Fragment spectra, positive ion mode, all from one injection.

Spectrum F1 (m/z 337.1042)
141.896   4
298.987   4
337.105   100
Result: Ion formula probably C18H18NaO5+. Another ion of the same compound would help confirm this. It comes off at 1.6 min.

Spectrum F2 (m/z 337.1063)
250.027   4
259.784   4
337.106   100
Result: Ion formula probably C20H17O5+. This scan alone may not settle the call. It comes off at 1.7 min.

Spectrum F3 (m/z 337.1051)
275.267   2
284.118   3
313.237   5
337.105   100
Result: Ion formula probably C18H18NaO5+. This scan alone may not settle the call. It comes off at 2.0 min.

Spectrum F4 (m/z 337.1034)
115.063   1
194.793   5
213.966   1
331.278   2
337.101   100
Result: Ion formula probably C18H18NaO5+. This scan alone may not settle the call. It comes off at 2.1 min.

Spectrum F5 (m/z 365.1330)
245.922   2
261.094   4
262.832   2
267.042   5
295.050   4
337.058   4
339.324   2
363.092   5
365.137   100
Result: Composition C20H22NaO5+; not identified further. Another ion of the same compound would help confirm this. It comes off at 2.4 min.

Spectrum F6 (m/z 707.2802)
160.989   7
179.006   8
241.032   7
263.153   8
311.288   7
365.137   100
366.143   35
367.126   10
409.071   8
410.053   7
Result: Tentatively Di(propylene glycol) dibenzoate, CC(COCC(C)OC(=O)c1ccccc1)OC(=O)c1ccccc1 or a related isomer (C20H22O5, [2M+Na]+). Another ion of the same compound would help confirm this. It comes off at 3.5 min.

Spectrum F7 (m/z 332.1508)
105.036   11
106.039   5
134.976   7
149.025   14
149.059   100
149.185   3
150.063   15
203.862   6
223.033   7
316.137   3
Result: Composition C18H22NO5+; not identified further. This scan alone may not settle the call. It comes off at 3.7 min.
Chance of each structure for C18H18O5 [M+NH4]+: Diethylene glycol dibenzoate, O=C(OCCOCCOC(=O)c1ccccc1)c1ccccc1: 30%; none of these: 70%

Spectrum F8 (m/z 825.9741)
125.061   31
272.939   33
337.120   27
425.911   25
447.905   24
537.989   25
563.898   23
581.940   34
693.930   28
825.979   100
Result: Losses from the precursor: C5H8O4 to 693.930. Low-mass fragments fit 125.061 C7H9O2+. It comes off at 3.7 min.

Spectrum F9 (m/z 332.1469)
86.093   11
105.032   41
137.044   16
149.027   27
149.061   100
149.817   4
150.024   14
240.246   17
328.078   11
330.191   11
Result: Composition C18H22NO5+; not identified further. This scan alone may not settle the call. It comes off at 5.4 min.
Chance of each structure for C18H18O5 [M+NH4]+: Diethylene glycol dibenzoate, O=C(OCCOCCOC(=O)c1ccccc1)c1ccccc1: 30%; none of these: 70%

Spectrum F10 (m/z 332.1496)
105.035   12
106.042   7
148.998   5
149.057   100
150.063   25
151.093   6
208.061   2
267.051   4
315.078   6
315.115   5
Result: Composition C18H22NO5+; not identified further. This scan alone may not settle the call. Much of the strong signal is not assigned to this ion. It comes off at 5.5 min.

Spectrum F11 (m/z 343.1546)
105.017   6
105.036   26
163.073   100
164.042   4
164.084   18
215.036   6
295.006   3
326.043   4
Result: Composition C20H23O5+; not identified further. This scan alone may not settle the call. Much of the strong signal is not assigned to this ion. It comes off at 6.4 min.

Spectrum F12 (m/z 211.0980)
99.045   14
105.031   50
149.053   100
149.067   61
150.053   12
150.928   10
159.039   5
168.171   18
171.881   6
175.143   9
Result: Ion formula probably C11H15O4+. This scan alone may not settle the call. Much of the strong signal is not assigned to this ion. It comes off at 6.5 min.

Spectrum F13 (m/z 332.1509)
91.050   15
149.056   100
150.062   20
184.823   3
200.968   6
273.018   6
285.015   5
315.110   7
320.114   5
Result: Ion formula probably C18H22NO5+. This scan alone may not settle the call. Much of the strong signal is not assigned to this ion. It comes off at 6.5 min.

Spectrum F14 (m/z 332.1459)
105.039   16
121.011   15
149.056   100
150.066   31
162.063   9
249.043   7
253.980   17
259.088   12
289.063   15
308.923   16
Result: Ion formula probably C18H22NO5+. This scan alone may not settle the call. Much of the strong signal is not assigned to this ion. It comes off at 6.6 min.

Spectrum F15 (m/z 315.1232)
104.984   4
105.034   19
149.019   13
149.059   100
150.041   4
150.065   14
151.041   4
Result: Assigned ions: 151.041 C8H7O3+, 149.059 C9H9O2+, 105.034 C7H5O+. Likely Diethylene glycol dibenzoate, O=C(OCCOCCOC(=O)c1ccccc1)c1ccccc1 (C18H18O5, [M+H]+). It comes off at 6.9 min.
Chance of each structure for C18H18O5 [M+H]+: Diethylene glycol dibenzoate, O=C(OCCOCCOC(=O)c1ccccc1)c1ccccc1: 88%; none of these: 12%

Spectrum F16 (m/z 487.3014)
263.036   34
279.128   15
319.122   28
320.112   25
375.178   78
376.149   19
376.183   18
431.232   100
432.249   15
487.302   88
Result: Ion formula probably C29H44O4P+. This scan alone may not settle the call. It comes off at 6.9 min.

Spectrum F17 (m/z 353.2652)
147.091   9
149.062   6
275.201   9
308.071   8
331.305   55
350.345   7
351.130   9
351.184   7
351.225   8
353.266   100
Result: Composition C19H38NaO4+; not identified further. Another ion of the same compound would help confirm this. It comes off at 7.2 min.

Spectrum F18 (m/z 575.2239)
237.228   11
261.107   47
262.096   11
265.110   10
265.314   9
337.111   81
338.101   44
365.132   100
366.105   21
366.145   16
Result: C31H36NaO9+; most likely C31H36O9 as [M+Na]+. No structure assigned. It comes off at 7.7 min.

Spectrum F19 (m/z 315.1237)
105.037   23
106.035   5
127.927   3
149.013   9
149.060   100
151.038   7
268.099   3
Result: Likely Diethylene glycol dibenzoate, O=C(OCCOCCOC(=O)c1ccccc1)c1ccccc1 (C18H18O5, [M+H]+). This scan alone may not settle the call. It comes off at 8.0 min.
Chance of each structure for C18H18O5 [M+H]+: Diethylene glycol dibenzoate, O=C(OCCOCCOC(=O)c1ccccc1)c1ccccc1: 77%; none of these: 23%

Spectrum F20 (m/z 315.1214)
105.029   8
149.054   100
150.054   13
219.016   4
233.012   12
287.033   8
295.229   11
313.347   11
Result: Composition C18H19O5+; not identified further. This scan alone may not settle the call. Much of the strong signal is not assigned to this ion. It comes off at 8.1 min.

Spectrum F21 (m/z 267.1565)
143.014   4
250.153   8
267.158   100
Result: Ion formula probably C15H23O4+. This scan alone may not settle the call. It comes off at 8.7 min.

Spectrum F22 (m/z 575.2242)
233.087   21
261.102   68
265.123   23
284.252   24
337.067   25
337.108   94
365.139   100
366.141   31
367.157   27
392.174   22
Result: C31H36NaO9+; most likely C31H36O9 as [M+Na]+. No structure assigned. This scan alone may not settle the call. It comes off at 8.8 min.

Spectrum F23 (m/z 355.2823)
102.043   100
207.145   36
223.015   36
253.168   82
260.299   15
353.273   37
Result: Ion formula probably C21H39O4+. This scan alone may not settle the call. It comes off at 8.9 min.

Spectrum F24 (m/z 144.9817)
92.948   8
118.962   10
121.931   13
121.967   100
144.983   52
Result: Composition C5H2N2NaS+; not identified further. This scan alone may not settle the call. Much of the strong signal is not assigned to this ion. It comes off at 9.1 min.

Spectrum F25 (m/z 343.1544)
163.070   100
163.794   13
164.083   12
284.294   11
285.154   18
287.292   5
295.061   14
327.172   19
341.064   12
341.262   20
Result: Ion formula probably C20H23O5+. Much of the strong signal is not assigned to this ion. It comes off at 9.2 min.

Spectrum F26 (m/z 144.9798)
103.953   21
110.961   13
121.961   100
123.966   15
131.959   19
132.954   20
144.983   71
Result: Likely inorganic or metal-containing ion. It comes off at 9.4 min.

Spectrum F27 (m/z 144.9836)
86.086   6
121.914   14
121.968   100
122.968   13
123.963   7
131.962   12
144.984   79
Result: Ion formula probably C5H2N2NaS+. This scan alone may not settle the call. Much of the strong signal is not assigned to this ion. It comes off at 9.4 min.

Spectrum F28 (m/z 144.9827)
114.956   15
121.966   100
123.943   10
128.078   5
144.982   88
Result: Composition C5H2N2NaS+; not identified further. Much of the strong signal is not assigned to this ion. It comes off at 9.6 min.

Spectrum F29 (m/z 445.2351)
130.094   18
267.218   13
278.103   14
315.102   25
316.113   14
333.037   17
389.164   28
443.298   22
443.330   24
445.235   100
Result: Ion formula probably C20H39NaO7P+. This scan alone may not settle the call. Much of the strong signal is not assigned to this ion. It comes off at 9.8 min.

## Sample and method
Mass spectrometer: maXis
Study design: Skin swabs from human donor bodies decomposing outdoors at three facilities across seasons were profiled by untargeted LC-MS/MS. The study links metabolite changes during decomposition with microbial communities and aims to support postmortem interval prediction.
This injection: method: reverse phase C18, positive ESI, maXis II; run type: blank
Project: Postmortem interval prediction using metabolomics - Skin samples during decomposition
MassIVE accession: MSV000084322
